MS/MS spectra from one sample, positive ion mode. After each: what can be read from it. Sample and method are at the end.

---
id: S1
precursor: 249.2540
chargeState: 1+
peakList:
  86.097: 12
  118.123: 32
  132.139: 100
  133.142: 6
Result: Fragments with one fitting formula: 132.139 C7H18NO+, 118.123 C6H16NO+. tR 581 s.

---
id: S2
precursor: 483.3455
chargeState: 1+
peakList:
  57.071: 87  # C4H9+
  59.061: 26
  71.086: 92  # C5H11+
  85.102: 77  # C6H13+
  89.061: 13
  91.928: 15
  99.117: 9  # C7H15+
  101.060: 54  # C5H9O2+
  111.045: 51  # C6H7O2+
  129.055: 70  # C6H9O3+
  147.066: 51  # C6H11O4+
  174.105: 8
  228.233: 57
  272.265: 9
  283.234: 8
  283.264: 47  # C18H35O2+
  297.243: 11
  483.346: 100  # precursor
Result: Tentatively 2-O-(8-methylnonyl) 1-O-undecyl benzene-1,2-dicarboxylate, CCCCCCCCCCCOC(=O)c1ccccc1C(=O)OCCCCCCCC(C)C or a related isomer (C29H48O4, [M+Na]+). This ion alone may not settle the call. tR 591 s.

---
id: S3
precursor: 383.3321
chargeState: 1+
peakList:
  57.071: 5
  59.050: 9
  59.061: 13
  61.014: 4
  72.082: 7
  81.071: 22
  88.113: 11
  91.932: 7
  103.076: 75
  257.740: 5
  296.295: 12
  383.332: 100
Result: The ion is C27H43O+. A better scan would help confirm this. tR 591 s.

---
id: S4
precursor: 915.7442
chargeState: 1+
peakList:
  184.074: 14
  469.373: 100  # C31H49O3+
  470.376: 18
Result: Best ion formula, uncertain: C58H100NaO6+. tR 608 s.
Possible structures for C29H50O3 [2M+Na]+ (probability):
  Tocopherylquinone, CC1=C(C)C(=O)C(CCC(C)(O)CCCC(C)CCCC(C)CCCC(C)C)=C(C)C1=O: 0.30
  not listed: 0.70

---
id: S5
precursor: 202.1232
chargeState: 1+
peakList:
  174.092: 43  # C11H12NO+ loss of C2H4
  175.095: 4
  202.123: 100  # precursor
Result: Tentatively 6-ethoxy-2,4-dimethylquinoline, CCOc1ccc2nc(C)cc(C)c2c1 (C13H15NO, [M+H]+). tR 583 s.
Possible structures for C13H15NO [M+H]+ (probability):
  6-ethoxy-2,4-dimethylquinoline, CCOc1ccc2nc(C)cc(C)c2c1: 0.66
  not listed: 0.34

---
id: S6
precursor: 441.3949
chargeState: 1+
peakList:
  57.071: 41  # C4H9+
  59.061: 100
  71.086: 52  # C5H11+
  83.050: 10  # C5H7O+
  85.102: 11  # C6H13+
  87.045: 8  # C4H7O2+
  88.113: 9
  91.931: 53
  101.060: 43  # C5H9O2+
  111.045: 35  # C6H7O2+
  129.055: 38  # C6H9O3+
  146.153: 5
  147.065: 33  # C6H11O4+
  226.018: 5
  270.311: 5
  299.040: 6
Result: C27H53O4+; most likely C27H52O4 as [M+H]+. No structure assigned. Class: Fatty Acyls. tR 597 s.
Possible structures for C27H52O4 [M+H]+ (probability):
  CCCCCCCCCCCCCOC(=O)CCCCC(=O)OCCCCCCCC (in silico): 0.14
  not listed: 0.86

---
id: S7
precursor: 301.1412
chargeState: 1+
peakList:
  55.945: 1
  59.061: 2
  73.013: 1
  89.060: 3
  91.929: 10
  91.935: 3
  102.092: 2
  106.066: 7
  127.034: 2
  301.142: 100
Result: Fragments with one fitting formula: 106.066 C7H8N+, 89.060 C4H9O2+, 59.061 C2H7N2+. Possible markers: 89.060 (polyethylene glycol unit). tR 605 s.

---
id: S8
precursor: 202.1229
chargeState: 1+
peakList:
  174.092: 43  # C11H12NO+ loss of C2H4
  175.095: 3
  202.123: 100  # precursor
Result: Tentatively 6-ethoxy-2,4-dimethylquinoline, CCOc1ccc2nc(C)cc(C)c2c1 (C13H15NO, [M+H]+). tR 601 s.
Possible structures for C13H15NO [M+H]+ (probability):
  6-ethoxy-2,4-dimethylquinoline, CCOc1ccc2nc(C)cc(C)c2c1: 0.66
  not listed: 0.34

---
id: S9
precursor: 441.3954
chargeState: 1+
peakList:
  57.071: 29  # C4H9+
  59.061: 100
  71.086: 45  # C5H11+
  85.102: 24  # C6H13+
  86.097: 4
  88.112: 7
  91.932: 37
  101.060: 33  # C5H9O2+
  102.128: 6
  111.045: 32  # C6H7O2+
  129.055: 30  # C6H9O3+
  147.066: 20  # C6H11O4+
  312.904: 4
  337.125: 4
Result: C27H53O4+; most likely C27H52O4 as [M+H]+. No structure assigned. Class: Fatty Acyls. tR 579 s.
Possible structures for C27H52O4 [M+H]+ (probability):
  CCCCCCCCCCCCCOC(=O)CCCCC(=O)OCCCCCCCC (in silico): 0.14
  not listed: 0.86

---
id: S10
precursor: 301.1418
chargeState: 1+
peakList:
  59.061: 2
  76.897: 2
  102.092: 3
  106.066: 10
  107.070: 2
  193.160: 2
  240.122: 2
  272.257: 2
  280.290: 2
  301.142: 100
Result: Fragments with one fitting formula: 106.066 C7H8N+, 59.061 C2H7N2+. tR 596 s.

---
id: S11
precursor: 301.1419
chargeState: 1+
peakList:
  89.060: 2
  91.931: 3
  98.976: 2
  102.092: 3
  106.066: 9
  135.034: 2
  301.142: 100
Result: Fragments with one fitting formula: 106.066 C7H8N+, 89.060 C4H9O2+. Possible markers: 89.060 (polyethylene glycol unit). tR 588 s.

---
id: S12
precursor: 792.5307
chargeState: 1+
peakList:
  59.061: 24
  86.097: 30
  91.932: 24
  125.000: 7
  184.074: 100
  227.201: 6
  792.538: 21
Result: Fragments with one fitting formula: 86.097 C5H12N+, 59.061 C2H7N2+. tR 603 s.

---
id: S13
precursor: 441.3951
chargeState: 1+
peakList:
  57.071: 45  # C4H9+
  59.061: 100
  71.086: 46  # C5H11+
  85.102: 14  # C6H13+
  87.045: 7  # C4H7O2+
  88.113: 12
  91.930: 7
  101.061: 30  # C5H9O2+
  102.128: 8
  111.045: 35  # C6H7O2+
  129.055: 46  # C6H9O3+
  147.066: 28  # C6H11O4+
  222.757: 6
Result: C27H53O4+; most likely C27H52O4 as [M+H]+. No structure assigned. Class: Fatty Acyls. tR 588 s.
Possible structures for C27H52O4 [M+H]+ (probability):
  CCCCCCCCCCCCCOC(=O)CCCCC(=O)OCCCCCCCC (in silico): 0.14
  not listed: 0.86

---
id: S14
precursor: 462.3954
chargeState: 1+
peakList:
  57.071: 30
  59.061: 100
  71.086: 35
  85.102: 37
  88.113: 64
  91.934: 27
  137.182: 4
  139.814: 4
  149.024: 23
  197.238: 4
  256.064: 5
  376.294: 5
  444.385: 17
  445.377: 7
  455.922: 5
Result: Losses from the precursor: H2O to 444.385. Fragments with one fitting formula: 88.113 C5H14N+, 85.102 C6H13+, 71.086 C5H11+, 59.061 C2H7N2+, 57.071 C4H9+. tR 584 s.

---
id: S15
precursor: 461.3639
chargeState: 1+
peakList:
  57.071: 31  # C4H9+
  59.061: 100
  71.086: 39  # C5H11+
  85.102: 50  # C6H13+
  99.117: 5  # C7H15+
  149.024: 42  # C8H5O3+
  444.388: 5
Result: The ion is C29H49O4+. Class: Benzene and substituted derivatives. tR 596 s.

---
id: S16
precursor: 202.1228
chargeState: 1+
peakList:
  173.084: 2
  174.092: 42  # C11H12NO+ loss of C2H4
  175.095: 3
  202.123: 100  # precursor
Result: Tentatively 6-ethoxy-2,4-dimethylquinoline, CCOc1ccc2nc(C)cc(C)c2c1 (C13H15NO, [M+H]+). Class: Quinolines and derivatives. tR 610 s.
Possible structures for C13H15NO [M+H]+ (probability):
  6-ethoxy-2,4-dimethylquinoline, CCOc1ccc2nc(C)cc(C)c2c1: 0.67
  not listed: 0.33

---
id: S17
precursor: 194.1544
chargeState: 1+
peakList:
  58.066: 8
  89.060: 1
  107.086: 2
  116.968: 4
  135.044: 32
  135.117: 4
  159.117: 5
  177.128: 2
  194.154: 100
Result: C12H20NO+; most likely C12H19NO as [M+H]+. No structure assigned. tR 600 s.

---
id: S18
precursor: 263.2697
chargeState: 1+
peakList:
  86.097: 15  # C5H12N+
  91.930: 5
  132.139: 100  # C7H18NO+
  133.142: 6
  219.175: 16
Result: Best ion formula, uncertain: C14H35N2O2+. tR 580 s.

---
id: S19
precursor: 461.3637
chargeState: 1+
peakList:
  57.071: 33  # C4H9+
  59.061: 100
  71.086: 41  # C5H11+
  85.102: 50  # C6H13+
  91.931: 4
  149.024: 37  # C8H5O3+
Result: The ion is C29H49O4+. Class: Benzene and substituted derivatives. tR 585 s.

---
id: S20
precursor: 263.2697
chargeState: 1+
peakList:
  86.097: 12  # C5H12N+
  132.139: 100  # C7H18NO+
  133.142: 4
  219.174: 13
Result: Best ion formula, uncertain: C14H35N2O2+. tR 590 s.

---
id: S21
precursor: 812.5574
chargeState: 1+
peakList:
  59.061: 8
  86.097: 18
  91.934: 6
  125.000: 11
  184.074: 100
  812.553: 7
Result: Fragments with one fitting formula: 86.097 C5H12N+, 59.061 C2H7N2+. tR 595 s.

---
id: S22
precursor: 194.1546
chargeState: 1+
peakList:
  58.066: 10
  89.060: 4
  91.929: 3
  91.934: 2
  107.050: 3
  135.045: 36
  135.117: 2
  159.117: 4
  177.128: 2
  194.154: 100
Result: C12H20NO+; most likely C12H19NO as [M+H]+. No structure assigned. tR 590 s.

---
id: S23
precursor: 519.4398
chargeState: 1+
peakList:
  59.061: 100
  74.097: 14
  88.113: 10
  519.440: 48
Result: Fragments with one fitting formula: 88.113 C5H14N+, 74.097 C4H12N+, 59.061 C2H7N2+. tR 587 s.

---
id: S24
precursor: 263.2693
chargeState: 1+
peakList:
  86.097: 13  # C5H12N+
  132.139: 100  # C7H18NO+
  133.142: 5
  219.175: 16
Result: Best ion formula, uncertain: C14H35N2O2+. tR 610 s.

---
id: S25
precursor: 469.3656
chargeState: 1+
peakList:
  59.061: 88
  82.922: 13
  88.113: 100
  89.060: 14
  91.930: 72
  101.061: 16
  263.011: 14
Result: Fragments with one fitting formula: 89.060 C4H9O2+, 88.113 C5H14N+, 59.061 C2H7N2+. tR 600 s.

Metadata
Organism or sample type: Homo sapiens
Acquired on: Q-Exactive
Preparation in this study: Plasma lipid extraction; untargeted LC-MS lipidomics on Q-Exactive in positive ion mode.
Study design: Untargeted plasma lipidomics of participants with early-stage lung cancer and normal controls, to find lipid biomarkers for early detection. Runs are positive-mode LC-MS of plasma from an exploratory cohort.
Method: positive mode LC-MS, Q-Exactive
Material: plasma
Clinical group: normal control
Dataset: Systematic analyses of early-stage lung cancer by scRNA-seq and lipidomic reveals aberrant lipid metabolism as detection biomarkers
